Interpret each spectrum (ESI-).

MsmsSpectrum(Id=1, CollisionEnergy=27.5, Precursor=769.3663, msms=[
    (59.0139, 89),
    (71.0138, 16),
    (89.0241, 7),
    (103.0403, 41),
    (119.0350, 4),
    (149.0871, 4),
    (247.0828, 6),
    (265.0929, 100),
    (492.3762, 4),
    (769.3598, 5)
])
Low-mass fragments fit 103.0403 C4H7O3-, 89.0241 C3H5O3-, 71.0138 C3H3O2-, 59.0139 C2H3O2-.

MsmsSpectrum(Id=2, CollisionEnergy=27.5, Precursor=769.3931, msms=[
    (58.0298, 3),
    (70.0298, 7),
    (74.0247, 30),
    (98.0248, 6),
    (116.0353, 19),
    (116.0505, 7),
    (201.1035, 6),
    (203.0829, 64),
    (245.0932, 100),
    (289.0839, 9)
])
Low-mass fragments fit 116.0505 C8H6N-, 116.0353 C4H6NO3-, 98.0248 C4H4NO2-, 74.0247 C2H4NO2-, 70.0298 C3H4NO-. Often a marker: 74.0247 (glycinate); isomers are possible.

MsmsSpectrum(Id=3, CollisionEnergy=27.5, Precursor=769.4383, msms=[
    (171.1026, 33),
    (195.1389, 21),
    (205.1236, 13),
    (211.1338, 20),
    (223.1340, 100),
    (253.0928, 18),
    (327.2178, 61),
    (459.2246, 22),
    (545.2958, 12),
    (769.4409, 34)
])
A weak lead: MGDG 31:5;O4, C40H66O14, [M-H]-.
Annotated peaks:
171.1026 C9H15O3-
195.1389 C12H19O2-
205.1236 C13H17O2-
211.1338 C12H19O3-
223.1340 C13H19O3-
253.0928 C9H17O8-
327.2178 C18H31O5-
459.2246 C22H35O10-
545.2958 C27H45O11-
769.4409 precursor

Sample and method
Source given for the study: Taxus wallichiana var. chinensis
Instrument: Q Exactive
Dataset: Reference metabolome of Taxus wallichiana var. chinensis, several tissues, redundant spectra removed
